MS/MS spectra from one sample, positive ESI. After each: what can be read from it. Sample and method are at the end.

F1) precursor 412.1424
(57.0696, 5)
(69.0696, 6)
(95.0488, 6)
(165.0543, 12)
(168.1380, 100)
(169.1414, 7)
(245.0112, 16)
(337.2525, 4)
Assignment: Fragments with one fitting formula: 69.0696 C5H9+, 57.0696 C4H9+. No confident formula. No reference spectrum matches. Energy setting: 25.

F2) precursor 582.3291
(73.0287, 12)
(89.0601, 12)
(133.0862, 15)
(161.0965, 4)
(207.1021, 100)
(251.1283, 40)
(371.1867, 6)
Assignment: Fragments with one fitting formula: 133.0862 C6H13O3+, 89.0601 C4H9O2+, 73.0287 C3H5O2+. Commonly read as 133.0862 (polyethylene glycol unit), though other structures fit. No confident formula. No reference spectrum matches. Energy setting: 25.

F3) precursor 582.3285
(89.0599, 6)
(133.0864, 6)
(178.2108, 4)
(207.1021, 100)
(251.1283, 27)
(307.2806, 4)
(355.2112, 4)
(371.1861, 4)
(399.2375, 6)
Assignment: Fragments with one fitting formula: 133.0864 C6H13O3+, 89.0599 C4H9O2+. No confident formula. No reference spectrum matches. Energy setting: 20.

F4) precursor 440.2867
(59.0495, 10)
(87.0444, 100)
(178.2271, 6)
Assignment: Fragments with one fitting formula: 87.0444 C4H7O2+, 59.0495 C3H7O+. Formula candidates: C20H42NO9+, score 0.20. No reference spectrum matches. Energy setting: 25.

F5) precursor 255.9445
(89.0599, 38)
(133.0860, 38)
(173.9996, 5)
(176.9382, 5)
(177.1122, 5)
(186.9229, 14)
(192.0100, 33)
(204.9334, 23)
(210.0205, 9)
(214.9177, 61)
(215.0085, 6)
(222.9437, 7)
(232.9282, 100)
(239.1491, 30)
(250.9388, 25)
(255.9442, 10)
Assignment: Likely inorganic or metal-containing ion. This scan alone may not settle the call. Confidence 0.78. Energy setting: 20.

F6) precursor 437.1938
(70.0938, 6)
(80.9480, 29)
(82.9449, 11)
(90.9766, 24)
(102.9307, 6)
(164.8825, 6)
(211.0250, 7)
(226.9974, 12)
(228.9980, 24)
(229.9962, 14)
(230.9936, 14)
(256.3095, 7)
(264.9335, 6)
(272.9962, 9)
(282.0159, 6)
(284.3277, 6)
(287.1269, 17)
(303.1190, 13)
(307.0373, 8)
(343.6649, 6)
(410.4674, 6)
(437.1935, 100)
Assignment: Best ion formula, uncertain: C24H30NaO6+. Energy setting: 40.

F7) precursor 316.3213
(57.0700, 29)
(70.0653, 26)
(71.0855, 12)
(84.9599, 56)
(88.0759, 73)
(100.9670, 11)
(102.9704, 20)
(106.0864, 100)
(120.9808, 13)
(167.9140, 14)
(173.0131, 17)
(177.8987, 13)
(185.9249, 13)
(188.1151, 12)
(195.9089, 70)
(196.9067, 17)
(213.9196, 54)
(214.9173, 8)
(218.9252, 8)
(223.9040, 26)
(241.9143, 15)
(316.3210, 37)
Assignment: C19H42NO2+; most likely C19H41NO2 as [M+H]+. No structure assigned. Much of the strong signal is not assigned to this ion. Energy setting: 40.

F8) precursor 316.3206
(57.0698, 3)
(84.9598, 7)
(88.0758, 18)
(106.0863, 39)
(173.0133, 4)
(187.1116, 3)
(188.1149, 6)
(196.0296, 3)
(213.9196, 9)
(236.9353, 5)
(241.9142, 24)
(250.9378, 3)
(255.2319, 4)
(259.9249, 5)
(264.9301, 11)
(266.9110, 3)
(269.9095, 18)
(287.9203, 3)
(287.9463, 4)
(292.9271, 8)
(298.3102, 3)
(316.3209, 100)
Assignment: Ion formula C19H42NO2+; adduct and structure open. This scan alone may not settle the call. Energy setting: 30.

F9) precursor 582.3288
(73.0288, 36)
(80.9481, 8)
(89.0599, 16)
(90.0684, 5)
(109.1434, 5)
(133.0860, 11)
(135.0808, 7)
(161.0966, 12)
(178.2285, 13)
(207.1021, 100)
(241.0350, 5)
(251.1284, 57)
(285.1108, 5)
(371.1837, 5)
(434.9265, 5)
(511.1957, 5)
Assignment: Fragments with one fitting formula: 135.0808 C9H11O+, 133.0860 C6H13O3+, 89.0599 C4H9O2+, 73.0288 C3H5O2+. Commonly read as 89.0599 (polyethylene glycol unit), though other structures fit. Formula candidates: C30H48NO10+, score 0.29. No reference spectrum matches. Energy setting: 30.

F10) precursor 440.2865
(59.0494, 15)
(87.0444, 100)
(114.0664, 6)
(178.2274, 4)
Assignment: Fragments with one fitting formula: 114.0664 C4H8N3O+, 87.0444 C4H7O2+, 59.0494 C3H7O+. Formula candidates: C20H42NO9+, score 0.16. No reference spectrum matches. Energy setting: 30.

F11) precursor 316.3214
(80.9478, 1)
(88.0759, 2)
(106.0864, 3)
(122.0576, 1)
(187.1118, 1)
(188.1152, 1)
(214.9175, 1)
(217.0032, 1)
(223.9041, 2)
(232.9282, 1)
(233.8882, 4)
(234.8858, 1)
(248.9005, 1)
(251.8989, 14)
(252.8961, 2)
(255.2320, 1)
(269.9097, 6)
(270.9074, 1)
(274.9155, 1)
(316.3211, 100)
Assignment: Ion formula C19H42NO2+; adduct and structure open. Energy setting: 20.

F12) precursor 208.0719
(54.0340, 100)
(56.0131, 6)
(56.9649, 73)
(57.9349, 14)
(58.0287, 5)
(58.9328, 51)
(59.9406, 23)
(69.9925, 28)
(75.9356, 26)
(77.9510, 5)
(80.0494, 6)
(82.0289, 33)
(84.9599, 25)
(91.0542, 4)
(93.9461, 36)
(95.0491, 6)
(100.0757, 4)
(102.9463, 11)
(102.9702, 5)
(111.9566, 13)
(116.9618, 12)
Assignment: C9H10N3O3+; most likely C9H9N3O3 as [M+H]+. No structure assigned. Much of the strong signal is not assigned to this ion. Energy setting: 80.

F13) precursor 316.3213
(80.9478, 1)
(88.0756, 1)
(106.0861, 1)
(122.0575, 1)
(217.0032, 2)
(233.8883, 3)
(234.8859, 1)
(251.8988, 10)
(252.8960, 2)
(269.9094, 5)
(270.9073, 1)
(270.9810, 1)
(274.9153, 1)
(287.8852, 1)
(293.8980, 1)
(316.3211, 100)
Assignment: Best ion formula, uncertain: C19H42NO2+. Energy setting: 15.

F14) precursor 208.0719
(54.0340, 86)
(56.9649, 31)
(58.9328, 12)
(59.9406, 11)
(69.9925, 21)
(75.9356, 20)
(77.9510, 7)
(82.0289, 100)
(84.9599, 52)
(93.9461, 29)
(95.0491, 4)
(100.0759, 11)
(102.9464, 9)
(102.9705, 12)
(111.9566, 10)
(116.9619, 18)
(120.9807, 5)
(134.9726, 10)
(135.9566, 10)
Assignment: Best ion formula, uncertain: C9H10N3O3+. Energy setting: 60.

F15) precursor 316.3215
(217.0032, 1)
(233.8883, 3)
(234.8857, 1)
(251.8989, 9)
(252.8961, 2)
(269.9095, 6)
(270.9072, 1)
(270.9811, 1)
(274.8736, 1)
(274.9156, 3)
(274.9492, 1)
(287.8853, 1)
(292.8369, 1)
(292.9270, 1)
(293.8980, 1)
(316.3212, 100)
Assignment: Best ion formula, uncertain: C19H42NO2+. Energy setting: 10.

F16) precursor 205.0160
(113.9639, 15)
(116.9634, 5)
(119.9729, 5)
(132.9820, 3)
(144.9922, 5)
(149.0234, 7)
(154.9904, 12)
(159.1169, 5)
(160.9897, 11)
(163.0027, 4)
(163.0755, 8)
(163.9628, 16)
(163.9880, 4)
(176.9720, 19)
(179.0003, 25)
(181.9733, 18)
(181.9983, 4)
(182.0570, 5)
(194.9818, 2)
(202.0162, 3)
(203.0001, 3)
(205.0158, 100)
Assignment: Reads as iron adduct ion (FeC6H13O4+). Confidence 0.92. Energy setting: 10.

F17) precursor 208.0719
(54.0340, 42) [C3H4N+]
(56.9649, 11)
(69.9925, 12) [C2NO2+]
(75.9355, 9)
(82.0289, 100) [C4H4NO+]
(84.9599, 43)
(93.9461, 14)
(100.0758, 9)
(102.9463, 4)
(102.9704, 10)
(111.9565, 5)
(116.9621, 19)
(120.9808, 5)
(134.9726, 9)
(135.9566, 14)
(153.9670, 4)
Assignment: Best ion formula, uncertain: C9H10N3O3+. Confidence 0.66. Energy setting: 50.

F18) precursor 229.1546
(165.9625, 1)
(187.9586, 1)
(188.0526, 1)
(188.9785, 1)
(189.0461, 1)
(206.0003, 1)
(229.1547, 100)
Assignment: Ion formula C11H21N2O3+; adduct and structure open. This scan alone may not settle the call. Energy setting: 10.

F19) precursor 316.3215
(56.9650, 34)
(57.0700, 71) [C4H9+]
(70.0653, 95)
(71.0855, 16) [C5H11+]
(84.9599, 100)
(88.0759, 88)
(102.9704, 28)
(106.0865, 36)
(120.9807, 9)
(149.9033, 6)
(167.9141, 20)
(173.0132, 12)
(177.8982, 6)
(185.9245, 20)
(192.9105, 8)
(195.9089, 22)
(213.9194, 16)
Assignment: Best ion formula, uncertain: C19H42NO2+. Confidence 0.66. Energy setting: 60.

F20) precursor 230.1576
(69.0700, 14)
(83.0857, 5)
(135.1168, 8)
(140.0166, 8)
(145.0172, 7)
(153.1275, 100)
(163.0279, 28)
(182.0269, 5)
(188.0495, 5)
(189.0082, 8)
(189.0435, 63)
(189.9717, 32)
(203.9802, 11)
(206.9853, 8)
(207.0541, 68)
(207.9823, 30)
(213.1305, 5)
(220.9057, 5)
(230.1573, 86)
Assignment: Best ion formula, uncertain: C11H21N2O3+. What was isolated is the M+1 isotope of that ion. Energy setting: 15.

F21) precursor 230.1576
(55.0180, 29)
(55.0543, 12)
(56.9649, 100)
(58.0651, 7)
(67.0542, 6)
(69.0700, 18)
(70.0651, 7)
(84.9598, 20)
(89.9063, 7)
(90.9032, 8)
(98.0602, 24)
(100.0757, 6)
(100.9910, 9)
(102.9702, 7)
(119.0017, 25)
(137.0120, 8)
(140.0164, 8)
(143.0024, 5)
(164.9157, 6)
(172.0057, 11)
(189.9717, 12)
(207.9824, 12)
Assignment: Best ion formula, uncertain: C12H24NOS+. This scan alone may not settle the call. Much of the strong signal is not assigned to this ion. Energy setting: 50.

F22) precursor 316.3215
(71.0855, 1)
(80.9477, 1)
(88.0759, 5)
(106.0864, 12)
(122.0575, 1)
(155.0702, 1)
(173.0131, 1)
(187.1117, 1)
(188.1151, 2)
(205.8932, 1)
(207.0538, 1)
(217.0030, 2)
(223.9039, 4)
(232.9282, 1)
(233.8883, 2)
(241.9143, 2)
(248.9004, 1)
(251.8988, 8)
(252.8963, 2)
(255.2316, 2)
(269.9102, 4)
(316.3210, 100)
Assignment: Ion formula C19H42NO2+; adduct and structure open. Energy setting: 25.

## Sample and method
Organism listed for the study: Homo sapiens
Project: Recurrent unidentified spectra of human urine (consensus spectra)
